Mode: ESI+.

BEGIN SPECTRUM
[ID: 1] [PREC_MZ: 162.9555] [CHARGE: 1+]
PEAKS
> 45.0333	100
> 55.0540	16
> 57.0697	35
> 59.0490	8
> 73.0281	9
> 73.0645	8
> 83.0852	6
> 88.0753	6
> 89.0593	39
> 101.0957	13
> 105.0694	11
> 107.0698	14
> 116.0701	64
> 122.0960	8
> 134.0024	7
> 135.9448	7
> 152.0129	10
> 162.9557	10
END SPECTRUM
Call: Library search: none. No formula scored well. Retention time: 6.4 min.

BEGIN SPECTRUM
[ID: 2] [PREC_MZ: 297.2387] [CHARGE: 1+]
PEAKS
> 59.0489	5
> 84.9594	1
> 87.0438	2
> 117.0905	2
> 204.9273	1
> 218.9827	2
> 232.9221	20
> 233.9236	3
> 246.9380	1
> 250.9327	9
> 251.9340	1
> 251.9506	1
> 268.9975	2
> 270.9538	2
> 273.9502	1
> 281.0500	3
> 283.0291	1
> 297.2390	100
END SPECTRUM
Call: Tentative composition C16H34NaO3+. Another ion of the same compound would help confirm this. Retention time: 6.5 min.

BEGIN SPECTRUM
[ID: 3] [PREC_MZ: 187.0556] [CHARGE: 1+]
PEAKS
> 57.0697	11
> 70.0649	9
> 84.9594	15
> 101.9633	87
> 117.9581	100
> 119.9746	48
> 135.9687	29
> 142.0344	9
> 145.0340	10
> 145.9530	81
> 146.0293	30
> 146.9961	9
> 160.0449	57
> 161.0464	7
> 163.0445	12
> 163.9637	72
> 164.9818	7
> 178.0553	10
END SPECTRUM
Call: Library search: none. No formula scored well. Neutral losses: HCN to 160.0449. Small ions: 57.0697 C4H9+. Retention time: 6.4 min.

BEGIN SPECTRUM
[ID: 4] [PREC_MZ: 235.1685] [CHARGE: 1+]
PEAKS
> 57.0697	31 [C4H9+ (loss of C11H14O2)]
> 59.0489	75 [C3H7O+ (loss of C12H16O)]
> 69.0696	32 [C5H9+ (loss of C10H14O2)]
> 73.0282	40 [C3H5O2+ (loss of C12H18)]
> 81.0696	37 [C6H9+ (loss of C9H14O2)]
> 87.0437	95 [C4H7O2+ (loss of C11H16)]
> 90.9763	100
> 95.0852	34 [C7H11+ (loss of C8H12O2)]
> 107.0851	29 [C8H11+ (loss of C7H12O2)]
> 121.1007	31 [C9H13+ (loss of C6H10O2)]
> 135.1165	31 [C10H15+ (loss of C5H8O2)]
> 147.1164	23 [C11H15+ (loss of C4H8O2)]
> 151.1111	26 [C10H15O+ (loss of C5H8O)]
> 161.1319	29 [C12H17+ (loss of C3H6O2)]
> 190.9881	37
> 201.1630	41
> 219.1372	27 [C14H19O2+ (loss of CH4)]
> 219.1738	74
END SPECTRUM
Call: Ion C15H23O2+, likely [M+H]+ of C15H22O2; structure open. Retention time: 6.3 min.

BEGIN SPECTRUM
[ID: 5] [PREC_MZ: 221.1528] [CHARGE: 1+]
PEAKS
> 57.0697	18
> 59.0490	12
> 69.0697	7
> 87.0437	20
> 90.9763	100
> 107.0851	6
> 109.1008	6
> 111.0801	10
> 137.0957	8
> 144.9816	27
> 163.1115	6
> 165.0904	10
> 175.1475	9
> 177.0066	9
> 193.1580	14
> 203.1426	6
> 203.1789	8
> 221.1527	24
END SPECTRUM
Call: Ion C14H21O2+, likely [M+H]+ of C14H20O2; structure open. Much of the strong signal is not assigned to this ion. Retention time: 6.3 min.

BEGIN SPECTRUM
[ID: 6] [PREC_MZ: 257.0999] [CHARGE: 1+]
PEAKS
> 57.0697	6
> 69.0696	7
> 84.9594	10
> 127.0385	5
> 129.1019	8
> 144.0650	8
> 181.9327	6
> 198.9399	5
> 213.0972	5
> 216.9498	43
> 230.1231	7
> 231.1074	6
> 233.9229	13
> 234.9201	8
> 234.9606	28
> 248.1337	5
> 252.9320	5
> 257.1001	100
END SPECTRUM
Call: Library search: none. No formula scored well. Small ions: 127.0385 C6H7O3+, 69.0696 C5H9+, 57.0697 C4H9+. Retention time: 6.2 min.

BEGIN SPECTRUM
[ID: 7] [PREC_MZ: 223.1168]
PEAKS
> 57.0697	7 [C4H9+ (loss of C5H10O6)]
> 59.0490	16 [C3H7O+ (loss of C6H12O5)]
> 73.0282	89 [C3H5O2+ (loss of C6H14O4)]
> 73.0646	39 [C4H9O+ (loss of C5H10O5)]
> 87.0438	5 [C4H7O2+ (loss of C5H12O4)]
> 89.0594	51 [C4H9O2+ (loss of C5H10O4)]
> 107.0698	5 [C4H11O3+ (loss of C5H8O3)]
> 131.1062	8 [C7H15O2+ (loss of C2H4O4)]
> 133.0854	16 [C6H13O3+ (loss of C3H6O3)]
> 147.9814	4
> 149.0227	7
> 182.9013	5
> 190.9886	7
> 195.1225	6 [C8H19O5+ (loss of CO)]
> 200.9723	23
> 205.1213	6
> 207.0312	8
> 218.9830	100
END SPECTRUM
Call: Ion C9H19O6+, likely [M+H]+ of C9H18O6; structure open. Retention time: 6.3 min.
Chance of each structure for C9H18O6 [M+H]+: 2-[2-[2-(2-hydroxyethoxy)ethoxy]ethoxy]ethyl formate, O=COCCOCCOCCOCCO, p=0.50 | other, p=0.50

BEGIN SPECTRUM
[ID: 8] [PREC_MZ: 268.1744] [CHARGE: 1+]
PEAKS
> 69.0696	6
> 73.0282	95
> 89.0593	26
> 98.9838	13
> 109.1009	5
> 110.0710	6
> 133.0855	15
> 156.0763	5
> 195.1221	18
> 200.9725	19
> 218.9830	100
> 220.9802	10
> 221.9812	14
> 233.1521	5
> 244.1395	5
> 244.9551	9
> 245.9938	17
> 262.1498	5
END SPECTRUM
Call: Ion C11H26NO6+, likely [M+NH4]+ of C11H22O6; structure open. Much of the strong signal is not assigned to this ion. Retention time: 6.4 min.

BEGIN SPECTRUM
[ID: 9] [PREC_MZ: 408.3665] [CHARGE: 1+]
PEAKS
> 57.0696	36 [C4H9+]
> 59.0490	13 [C3H7O+]
> 69.0696	11 [C5H9+]
> 71.0852	35 [C5H11+]
> 74.0962	21
> 84.9594	12
> 85.1009	23 [C6H13+]
> 89.0593	100
> 90.9762	94
> 101.0593	41 [C5H9O2+]
> 133.0854	68
> 158.9633	18
> 177.1113	13
> 195.1224	45 [C8H19O5+]
> 204.9565	20
> 216.9496	11
> 363.3094	21 [C20H43O5+ (loss of C2H7N)]
> 385.1892	16
END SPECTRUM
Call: Tentative composition C22H50NO5+. Retention time: 6.4 min.

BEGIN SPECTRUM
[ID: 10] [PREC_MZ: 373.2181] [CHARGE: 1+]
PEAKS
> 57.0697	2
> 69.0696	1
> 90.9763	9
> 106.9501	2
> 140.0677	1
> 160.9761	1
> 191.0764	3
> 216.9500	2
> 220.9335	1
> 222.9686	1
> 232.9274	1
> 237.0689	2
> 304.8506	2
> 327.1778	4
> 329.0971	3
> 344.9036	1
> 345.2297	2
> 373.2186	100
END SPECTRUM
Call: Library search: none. No formula scored well. Small ions: 69.0696 C5H9+, 57.0697 C4H9+. Retention time: 6.3 min.

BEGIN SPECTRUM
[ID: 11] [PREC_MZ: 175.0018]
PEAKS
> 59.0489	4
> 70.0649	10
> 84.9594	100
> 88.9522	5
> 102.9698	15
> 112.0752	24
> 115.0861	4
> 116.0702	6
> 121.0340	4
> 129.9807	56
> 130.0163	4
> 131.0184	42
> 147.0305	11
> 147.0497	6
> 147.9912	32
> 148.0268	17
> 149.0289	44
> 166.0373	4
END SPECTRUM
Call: Reads as metal adduct ion. Retention time: 6.4 min.

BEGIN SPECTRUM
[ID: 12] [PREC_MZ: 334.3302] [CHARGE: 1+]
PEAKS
> 57.0697	57 [C4H9+]
> 59.0490	11 [C3H7O+]
> 69.0697	7 [C5H9+]
> 71.0853	50 [C5H11+]
> 73.0281	14 [C3H5O2+]
> 73.0645	6 [C4H9O+]
> 85.1008	39 [C6H13+]
> 87.0437	24 [C4H7O2+]
> 89.0593	100
> 90.9763	85
> 107.0699	11 [C4H11O3+]
> 133.0855	31
> 151.0961	10
> 195.1222	9
> 220.9340	8
> 227.2000	19
> 228.2035	8
> 233.0692	8
END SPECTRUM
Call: Ion C19H44NO3+, likely [M+NH4]+ of C19H40O3; structure open. Retention time: 6.4 min.
Chance of each structure for C19H40O3 [M+NH4]+: 2-(2-pentadecoxyethoxy)ethanol, CCCCCCCCCCCCCCCOCCOCCO, p=0.46 | other, p=0.54

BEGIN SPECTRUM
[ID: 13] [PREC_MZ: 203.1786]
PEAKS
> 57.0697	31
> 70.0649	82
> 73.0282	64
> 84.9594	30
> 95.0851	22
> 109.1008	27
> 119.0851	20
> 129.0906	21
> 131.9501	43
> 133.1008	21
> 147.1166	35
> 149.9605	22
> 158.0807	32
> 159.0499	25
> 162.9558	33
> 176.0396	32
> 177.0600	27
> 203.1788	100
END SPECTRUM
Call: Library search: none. No formula scored well. Neutral losses: C4H8 to 147.1166. Small ions: 147.1166 C11H15+, 133.1008 C10H13+, 119.0851 C9H11+, 109.1008 C8H13+, 95.0851 C7H11+, 57.0697 C4H9+. Retention time: 6.2 min.

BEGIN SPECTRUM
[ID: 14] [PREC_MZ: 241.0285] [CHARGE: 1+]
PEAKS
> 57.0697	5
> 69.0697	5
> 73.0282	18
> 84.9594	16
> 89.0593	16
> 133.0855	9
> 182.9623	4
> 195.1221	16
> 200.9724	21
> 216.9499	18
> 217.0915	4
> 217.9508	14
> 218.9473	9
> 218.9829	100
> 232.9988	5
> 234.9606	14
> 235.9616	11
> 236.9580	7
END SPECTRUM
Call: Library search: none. No formula scored well. Small ions: 73.0282 C3H5O2+. Retention time: 6.3 min.

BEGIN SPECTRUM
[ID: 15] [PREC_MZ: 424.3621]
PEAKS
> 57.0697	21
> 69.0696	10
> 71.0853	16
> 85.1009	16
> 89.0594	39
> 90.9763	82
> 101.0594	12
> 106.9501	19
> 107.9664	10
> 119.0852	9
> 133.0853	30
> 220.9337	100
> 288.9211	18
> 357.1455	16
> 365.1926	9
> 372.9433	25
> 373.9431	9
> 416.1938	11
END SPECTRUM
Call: Tentative composition C22H50NO6+. The call may need more than this one scan. Much of the strong signal is not assigned to this ion. Retention time: 6.3 min.

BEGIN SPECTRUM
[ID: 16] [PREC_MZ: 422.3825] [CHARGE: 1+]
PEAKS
> 57.0697	22 [C4H9+]
> 69.0697	21 [C5H9+]
> 71.0853	19 [C5H11+]
> 81.0696	15 [C6H9+]
> 85.1009	13 [C6H13+]
> 87.0438	18 [C4H7O2+]
> 89.0593	35
> 90.9763	100
> 95.0853	11 [C7H11+]
> 109.1009	17 [C8H13+]
> 119.0851	14 [C9H11+]
> 121.1010	14 [C9H13+]
> 133.0853	28
> 195.1221	42 [C8H19O5+]
> 227.2002	30 [C14H27O2+ (loss of C9H25NO3)]
> 238.9320	11
> 326.8683	14
> 366.8595	12
END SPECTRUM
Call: Tentative composition C23H52NO5+. The call may need more than this one scan. Retention time: 6.2 min.
Chance of each structure for C23H48O5 [M+NH4]+: 2-[2-[2-(2-pentadecoxyethoxy)ethoxy]ethoxy]ethanol, CCCCCCCCCCCCCCCOCCOCCOCCOCCO, p=0.30 | other, p=0.70

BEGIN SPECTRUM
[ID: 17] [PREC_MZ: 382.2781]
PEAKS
> 57.0697	6 [C4H9+]
> 59.0489	16 [C3H7O+]
> 71.0853	3
> 87.0437	100 [C4H7O2+]
> 89.0593	11 [C4H9O2+]
> 101.0593	9 [C5H9O2+]
> 117.0908	3
> 133.0856	5 [C6H13O3+]
> 171.1371	10 [C10H19O2+]
> 355.0707	3
END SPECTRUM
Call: Ion C18H40NO7+, likely [M+NH4]+ of C18H36O7; structure open. Retention time: 6.4 min.

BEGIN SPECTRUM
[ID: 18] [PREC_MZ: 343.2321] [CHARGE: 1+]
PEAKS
> 57.0697	7 [C4H9+]
> 70.0649	14 [C4H8N+]
> 84.0805	30 [C5H10N+]
> 90.9762	10
> 101.1071	6 [C5H13N2+]
> 129.1017	7 [C6H13N2O+]
> 215.1383	60 [C10H19N2O3+ (loss of C6H12N2O)]
> 226.1543	13 [C11H20N3O2+ (loss of C5H11NO2)]
> 240.2313	7 [C15H30NO+ (loss of CHN3O3)]
> 274.8996	6
> 289.2213	8 [C13H29N4O3+ (loss of C3H2O)]
> 297.1667	7 [C14H23N3O4+•]
> 299.2060	9 [C14H27N4O3+ (loss of C2H4O)]
> 315.2370	9 [C15H31N4O3+ (loss of CO)]
> 317.2164	17 [C14H29N4O4+ (loss of C2H2)]
> 321.0140	8
> 325.2220	11 [C16H29N4O3+ (loss of H2O)]
> 343.2320	100 [C16H31N4O4+ (precursor)]
END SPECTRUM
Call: Tentatively Lys-Pro-Val, CC(C)C(NC(=O)C1CCCN1C(=O)C(N)CCCCN)C(=O)O or a related isomer (C16H30N4O4, [M+H]+). Retention time: 6.4 min.
Chance of each structure for C16H30N4O4 [M+H]+: Lys-Pro-Val, CC(C)C(NC(=O)C1CCCN1C(=O)C(N)CCCCN)C(=O)O, p=0.23 | other, p=0.77

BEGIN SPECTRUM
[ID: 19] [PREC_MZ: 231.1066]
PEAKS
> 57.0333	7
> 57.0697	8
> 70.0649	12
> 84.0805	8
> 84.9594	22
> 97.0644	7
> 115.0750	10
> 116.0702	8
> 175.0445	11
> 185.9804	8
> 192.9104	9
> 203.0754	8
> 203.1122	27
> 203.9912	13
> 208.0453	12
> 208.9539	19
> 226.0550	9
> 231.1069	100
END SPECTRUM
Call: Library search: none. No formula scored well. Neutral losses: CO to 203.1122, C2H4 to 203.0754, C4H8 to 175.0445. Small ions: 116.0702 C5H10NO2+, 70.0649 C4H8N+, 57.0697 C4H9+, 57.0333 C3H5O+. Retention time: 6.4 min.

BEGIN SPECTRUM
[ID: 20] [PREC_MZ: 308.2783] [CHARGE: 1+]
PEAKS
> 57.0333	9 [C3H5O+]
> 57.0697	33 [C4H9+]
> 59.0490	100 [C3H7O+]
> 69.0697	6 [C5H9+]
> 71.0853	27 [C5H11+]
> 73.0281	15 [C3H5O2+]
> 85.1009	28 [C6H13+]
> 87.0438	12 [C4H7O2+]
> 89.0594	97
> 90.9763	6
> 101.0593	19 [C5H9O2+]
> 107.0699	9 [C4H11O3+]
> 115.0750	7 [C6H11O2+ (loss of C10H27NO2)]
> 117.0906	17 [C6H13O2+ (loss of C10H25NO2)]
> 133.0854	27
> 151.0960	61 [C6H15O4+ (loss of C10H23N)]
> 281.0536	12
> 299.0642	9
END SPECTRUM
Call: Tentatively 2-[2-(2-decoxyethoxy)ethoxy]ethanol, CCCCCCCCCCOCCOCCOCCO or a related isomer (C16H34O4, [M+NH4]+). Likely class: Organooxygen compounds. Retention time: 6.3 min.
Chance of each structure for C16H34O4 [M+NH4]+: 2-[2-(2-decoxyethoxy)ethoxy]ethanol, CCCCCCCCCCOCCOCCOCCO, p=0.14 | other, p=0.86

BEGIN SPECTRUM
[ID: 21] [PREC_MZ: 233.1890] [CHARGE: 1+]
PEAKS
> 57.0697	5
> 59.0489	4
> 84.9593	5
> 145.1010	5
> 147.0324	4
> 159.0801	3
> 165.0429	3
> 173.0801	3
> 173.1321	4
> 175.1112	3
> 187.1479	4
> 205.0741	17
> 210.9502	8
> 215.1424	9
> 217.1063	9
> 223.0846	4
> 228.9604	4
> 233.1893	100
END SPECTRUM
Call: Tentative composition C16H25O+. The call may need more than this one scan. Retention time: 6.4 min.

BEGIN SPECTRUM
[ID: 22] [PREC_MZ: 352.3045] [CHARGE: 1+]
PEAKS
> 57.0697	24 [C4H9+]
> 59.0489	13 [C3H7O+]
> 71.0853	32 [C5H11+]
> 85.1009	26 [C6H13+]
> 87.0437	41 [C4H7O2+]
> 89.0594	100
> 90.9763	18
> 101.0593	67 [C5H9O2+]
> 102.0627	7
> 107.0699	9 [C4H11O3+]
> 107.9665	6
> 115.0751	10 [C6H11O2+]
> 133.0855	40
> 151.0960	7 [C6H15O4+]
> 177.1116	9
> 195.1220	30 [C8H19O5+ (loss of C10H23N)]
> 228.2039	6
> 335.2782	11 [C18H39O5+ (loss of NH3)]
END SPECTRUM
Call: Tentatively 2-[2-[2-(2-decoxyethoxy)ethoxy]ethoxy]ethanol, CCCCCCCCCCOCCOCCOCCOCCO or a related isomer (C18H38O5, [M+NH4]+). Retention time: 6.3 min.

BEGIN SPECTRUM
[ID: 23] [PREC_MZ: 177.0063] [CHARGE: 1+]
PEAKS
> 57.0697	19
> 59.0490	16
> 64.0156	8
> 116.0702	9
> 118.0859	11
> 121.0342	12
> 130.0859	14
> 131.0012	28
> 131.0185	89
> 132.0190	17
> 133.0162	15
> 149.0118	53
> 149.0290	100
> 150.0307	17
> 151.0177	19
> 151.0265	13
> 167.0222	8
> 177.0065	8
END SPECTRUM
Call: Likely calcium adduct ion: CaC5H8NO2Na+. Retention time: 6.2 min.

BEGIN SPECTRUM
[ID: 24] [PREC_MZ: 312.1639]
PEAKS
> 59.0489	7 [C3H7O+]
> 73.0281	100 [C3H5O2+]
> 89.0593	33 [C4H9O2+]
> 91.0538	7 [C7H7+]
> 110.0708	16
> 133.0855	34 [C6H13O3+ (loss of C6H13NO5)]
> 177.1112	6 [C8H17O4+ (loss of C4H9NO4)]
> 216.9499	14
> 218.9825	9
> 220.9046	7
> 230.8893	6
> 234.9601	12
> 235.1176	6 [C10H19O6+ (loss of C2H7NO2)]
> 239.1484	39 [C10H23O6+ (loss of C2H3NO2)]
> 248.8997	21
> 260.9600	9
> 266.9103	6
> 284.1525	6
END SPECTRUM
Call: Ion C12H26NO8+, likely [M+NH4]+ of C12H22O8; structure open. Retention time: 6.4 min.
Chance of each structure for C12H22O8 [M+NH4]+: O=COCCOCCOCCOCCOCCOC=O (in silico), p=0.14 | O=C(O)CCOCCOCCOCCOCCC(=O)O, p=0.07 | other, p=0.79

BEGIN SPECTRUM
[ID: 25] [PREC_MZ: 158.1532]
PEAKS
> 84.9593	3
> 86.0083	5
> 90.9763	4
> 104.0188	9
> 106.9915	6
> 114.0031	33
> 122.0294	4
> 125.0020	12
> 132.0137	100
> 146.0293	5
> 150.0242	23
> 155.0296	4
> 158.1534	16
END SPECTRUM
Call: Tentative composition C9H20NO+. The call may need more than this one scan. Much of the strong signal is not assigned to this ion. Retention time: 6.4 min.

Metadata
Source: Archangium primigenium
Mass spectrometer: Orbitrap Fusion
Run details: method: Orbitrap Fusion
Title: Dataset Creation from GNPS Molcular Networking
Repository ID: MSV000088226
